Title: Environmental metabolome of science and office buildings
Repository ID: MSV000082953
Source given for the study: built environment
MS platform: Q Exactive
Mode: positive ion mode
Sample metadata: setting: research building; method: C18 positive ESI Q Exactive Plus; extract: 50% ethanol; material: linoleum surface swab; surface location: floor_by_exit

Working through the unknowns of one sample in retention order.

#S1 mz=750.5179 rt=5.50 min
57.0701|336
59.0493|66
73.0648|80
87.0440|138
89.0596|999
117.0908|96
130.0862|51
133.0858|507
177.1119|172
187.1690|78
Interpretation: Small ions: 130.0862 C6H12NO2+, 117.0908 C6H13O2+, 89.0596 C4H9O2+, 87.0440 C4H7O2+, 73.0648 C4H9O+, 59.0493 C3H7O+, 57.0701 C4H9+. Commonly read as 89.0596 (polyethylene glycol unit), though other structures fit. Candidate ion formulas, none certain: C39H76NO10S+, score 0.09.

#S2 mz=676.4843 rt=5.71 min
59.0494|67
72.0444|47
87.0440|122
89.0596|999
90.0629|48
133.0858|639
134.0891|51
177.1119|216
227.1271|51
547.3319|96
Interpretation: Tentatively CCCCCCCCOCCOCCOCCOCCOCCOCCOCCOCCOCCOCCOCCOCCO (C32H66O13, [M+NH4]+). Estimated probability 0.60.
Structure candidates for C32H66O13 [M+NH4]+, most likely first: CCCCCCCCOCCOCCOCCOCCOCCOCCOCCOCCOCCOCCOCCOCCO: 0.60; something else: 0.40
Peak formulas, by exact mass: 547.3319 C24H51O13+; 227.1271 C12H19O4+; 177.1119 C8H17O4+; 89.0596 C4H9O2+; 87.0440 C4H7O2+; 59.0494 C3H7O+

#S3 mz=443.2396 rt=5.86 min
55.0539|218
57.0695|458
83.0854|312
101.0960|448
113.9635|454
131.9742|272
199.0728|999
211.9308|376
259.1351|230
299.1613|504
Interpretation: Ion formula probably C24H36NaO6+. Estimated probability 0.69.
Peak formulas, by exact mass: 299.1613 C17H24NaO3+; 199.0728 C11H12NaO2+; 101.0960 C6H13O+; 83.0854 C6H11+; 57.0695 C4H9+; 55.0539 C4H7+

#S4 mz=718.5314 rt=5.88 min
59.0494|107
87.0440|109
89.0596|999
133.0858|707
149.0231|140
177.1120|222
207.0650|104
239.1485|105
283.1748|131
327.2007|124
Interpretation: C35H76NO13+; most likely C35H72O13 as [M+NH4]+. No structure assigned. Estimated probability 0.73.
Structure candidates for C35H72O13 [M+NH4]+, most likely first: CCCCCCCCCCCOCCOCCOCCOCCOCCOCCOCCOCCOCCOCCOCCOCCO: 0.49; something else: 0.51
Peak formulas, by exact mass: 327.2007 C14H31O8+; 283.1748 C12H27O7+; 239.1485 C10H23O6+; 207.0650 C11H11O4+; 177.1120 C8H17O4+; 149.0231 C8H5O3+; 89.0596 C4H9O2+; 87.0440 C4H7O2+; 59.0494 C3H7O+

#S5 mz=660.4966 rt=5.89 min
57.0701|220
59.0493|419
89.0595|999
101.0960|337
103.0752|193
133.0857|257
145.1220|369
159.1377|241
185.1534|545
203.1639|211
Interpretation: Small ions: 159.1377 C9H19O2+, 145.1220 C8H17O2+, 103.0752 C5H11O2+, 101.0960 C6H13O+, 89.0595 C4H9O2+, 59.0493 C3H7O+, 57.0701 C4H9+. Commonly read as 89.0595 (polyethylene glycol unit), though other structures fit.

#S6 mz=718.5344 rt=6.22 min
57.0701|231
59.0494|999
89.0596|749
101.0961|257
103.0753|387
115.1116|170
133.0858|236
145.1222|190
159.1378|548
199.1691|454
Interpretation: Small ions: 159.1378 C9H19O2+, 145.1222 C8H17O2+, 115.1116 C7H15O+, 103.0753 C5H11O2+, 101.0961 C6H13O+, 89.0596 C4H9O2+, 59.0494 C3H7O+, 57.0701 C4H9+. Commonly read as 89.0596 (polyethylene glycol unit), though other structures fit.

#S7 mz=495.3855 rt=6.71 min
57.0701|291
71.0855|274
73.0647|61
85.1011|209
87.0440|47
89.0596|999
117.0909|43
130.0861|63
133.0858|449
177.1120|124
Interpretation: Small ions: 130.0861 C6H12NO2+, 89.0596 C4H9O2+, 85.1011 C6H13+, 73.0647 C4H9O+, 71.0855 C5H11+, 57.0701 C4H9+. Commonly read as 89.0596 (polyethylene glycol unit), though other structures fit.

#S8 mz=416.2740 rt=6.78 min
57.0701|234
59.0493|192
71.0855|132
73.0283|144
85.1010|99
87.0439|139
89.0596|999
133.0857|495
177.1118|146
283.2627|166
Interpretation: Small ions: 89.0596 C4H9O2+, 87.0439 C4H7O2+, 85.1010 C6H13+, 73.0283 C3H5O2+, 71.0855 C5H11+, 59.0493 C3H7O+, 57.0701 C4H9+. Commonly read as 89.0596 (polyethylene glycol unit), though other structures fit.

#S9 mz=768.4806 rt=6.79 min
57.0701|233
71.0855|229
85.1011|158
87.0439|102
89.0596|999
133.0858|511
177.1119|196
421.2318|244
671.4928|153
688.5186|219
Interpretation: Ion formula probably C34H74NO15S+. Estimated probability 0.58.
Structure candidates for C34H70O15S [M+NH4]+, most likely first: CCCCCCCCCCCCOCCOCCOCCOCCOCCOCCOCCOCCOCCOCCOCCOS(=O)(=O)O: 0.49; something else: 0.51
Peak formulas, by exact mass: 671.4928 C34H71O12+; 177.1119 C8H17O4+; 89.0596 C4H9O2+; 87.0439 C4H7O2+; 85.1011 C6H13+; 71.0855 C5H11+; 57.0701 C4H9+

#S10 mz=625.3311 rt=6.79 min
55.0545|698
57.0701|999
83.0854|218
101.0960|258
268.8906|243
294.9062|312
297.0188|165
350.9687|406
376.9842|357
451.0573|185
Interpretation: Small ions: 101.0960 C6H13O+, 83.0854 C6H11+, 57.0701 C4H9+, 55.0545 C4H7+.

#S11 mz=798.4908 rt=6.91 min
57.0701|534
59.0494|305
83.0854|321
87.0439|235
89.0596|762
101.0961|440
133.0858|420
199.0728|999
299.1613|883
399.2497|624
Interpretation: Small ions: 101.0961 C6H13O+, 89.0596 C4H9O2+, 87.0439 C4H7O2+, 83.0854 C6H11+, 59.0494 C3H7O+, 57.0701 C4H9+. Commonly read as 89.0596 (polyethylene glycol unit), though other structures fit.

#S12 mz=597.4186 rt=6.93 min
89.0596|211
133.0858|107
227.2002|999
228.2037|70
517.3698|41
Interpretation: [M+H]+ of C30H60O11; a weak lead is CCCCCCCCCCCC(=O)OCCOCCOCCOCCOCCOCCOCCOCCOCCO or something close to it. Likely class: Fatty Acyls. Estimated probability 0.69.
Structure candidates for C30H60O11 [M+H]+, most likely first: CCCCCCCCCCCC(=O)OCCOCCOCCOCCOCCOCCOCCOCCOCCO: 0.69; something else: 0.31
Peak formulas, by exact mass: 227.2002 C14H27O2+; 89.0596 C4H9O2+

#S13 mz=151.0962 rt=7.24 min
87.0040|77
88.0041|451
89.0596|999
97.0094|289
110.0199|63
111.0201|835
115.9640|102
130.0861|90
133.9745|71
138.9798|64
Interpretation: Tentatively Triethylene glycol, OCCOCCOCCO (C6H14O4, [M+H]+). Some main peaks are unassigned, so the spectrum may be mixed.

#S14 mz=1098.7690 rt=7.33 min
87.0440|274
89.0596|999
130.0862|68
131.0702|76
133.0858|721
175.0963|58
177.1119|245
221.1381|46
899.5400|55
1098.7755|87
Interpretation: Ion formula probably C60H108NO16+. This ion alone may not settle the call. Estimated probability 0.61.
Peak formulas, by exact mass: 1098.7755 precursor; 175.0963 C8H15O4+; 131.0702 C6H11O3+; 130.0862 C6H12NO2+; 87.0440 C4H7O2+

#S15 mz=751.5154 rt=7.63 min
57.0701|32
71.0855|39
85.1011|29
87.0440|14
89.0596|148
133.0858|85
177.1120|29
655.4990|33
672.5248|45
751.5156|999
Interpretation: Ion formula probably C37H76NaO13+. This ion alone may not settle the call. Estimated probability 0.71.
Peak formulas, by exact mass: 751.5156 precursor; 655.4990 C34H71O11+; 177.1120 C8H17O4+; 89.0596 C4H9O2+; 87.0440 C4H7O2+; 85.1011 C6H13+; 71.0855 C5H11+; 57.0701 C4H9+

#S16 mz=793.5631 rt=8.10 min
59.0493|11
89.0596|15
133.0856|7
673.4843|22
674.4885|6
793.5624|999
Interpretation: C40H82NaO13+; most likely C40H82O13 as [M+Na]+. No structure assigned. This ion alone may not settle the call. Estimated probability 0.82.
Peak formulas, by exact mass: 793.5624 precursor; 673.4843 C35H70NaO10+; 89.0596 C4H9O2+; 59.0493 C3H7O+

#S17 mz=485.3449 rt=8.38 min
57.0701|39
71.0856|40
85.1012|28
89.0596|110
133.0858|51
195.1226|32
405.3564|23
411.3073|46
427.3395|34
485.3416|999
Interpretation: C25H50NaO7+; most likely C25H50O7 as [M+Na]+. No structure assigned. This ion alone may not settle the call. Estimated probability 0.73.
Peak formulas, by exact mass: 485.3416 precursor; 427.3395 C23H48NaO5+; 411.3073 C22H44NaO5+; 405.3564 C23H49O5+; 195.1226 C8H19O5+; 85.1012 C6H13+; 71.0856 C5H11+; 57.0701 C4H9+

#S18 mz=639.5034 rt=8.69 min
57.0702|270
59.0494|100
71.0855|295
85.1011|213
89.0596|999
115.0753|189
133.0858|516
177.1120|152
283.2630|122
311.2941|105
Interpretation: [M+H]+ of C34H70O10; a weak lead is CCCCCCCCCCCCCCCCOCCOCCOCCOCCOCCOCCOCCOCCOCCO or something close to it. Likely class: Organooxygen compounds. Estimated probability 0.51.
Structure candidates for C34H70O10 [M+H]+, most likely first: CCCCCCCCCCCCCCCCOCCOCCOCCOCCOCCOCCOCCOCCOCCO: 0.51; something else: 0.49
Peak formulas, by exact mass: 311.2941 C20H39O2+; 283.2630 C18H35O2+; 115.0753 C6H11O2+; 85.1011 C6H13+; 71.0855 C5H11+; 59.0494 C3H7O+; 57.0702 C4H9+

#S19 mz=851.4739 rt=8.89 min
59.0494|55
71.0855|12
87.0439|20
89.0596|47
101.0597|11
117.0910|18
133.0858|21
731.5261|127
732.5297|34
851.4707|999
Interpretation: Small ions: 117.0910 C6H13O2+, 101.0597 C5H9O2+, 89.0596 C4H9O2+, 87.0439 C4H7O2+, 71.0855 C5H11+, 59.0494 C3H7O+. Commonly read as 89.0596 (polyethylene glycol unit), though other structures fit.

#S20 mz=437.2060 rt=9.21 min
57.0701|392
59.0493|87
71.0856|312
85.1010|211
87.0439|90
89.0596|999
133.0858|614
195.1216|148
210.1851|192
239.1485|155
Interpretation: Small ions: 89.0596 C4H9O2+, 87.0439 C4H7O2+, 85.1010 C6H13+, 71.0856 C5H11+, 59.0493 C3H7O+, 57.0701 C4H9+. Commonly read as 89.0596 (polyethylene glycol unit), though other structures fit. Candidate ion formulas, none certain: C17H33N4O7S+, score 0.30.

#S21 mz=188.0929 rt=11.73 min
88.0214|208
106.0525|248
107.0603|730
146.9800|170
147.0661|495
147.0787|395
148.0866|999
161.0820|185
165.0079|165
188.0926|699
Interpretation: Ion formula probably C9H10N5+. Estimated probability 0.63.
Peak formulas, by exact mass: 188.0926 precursor; 161.0820 C8H9N4+; 148.0866 C8H10N3+; 147.0787 C8H9N3+•; 147.0661 C7H7N4+; 107.0603 C6H7N2+; 106.0525 C6H6N2+•
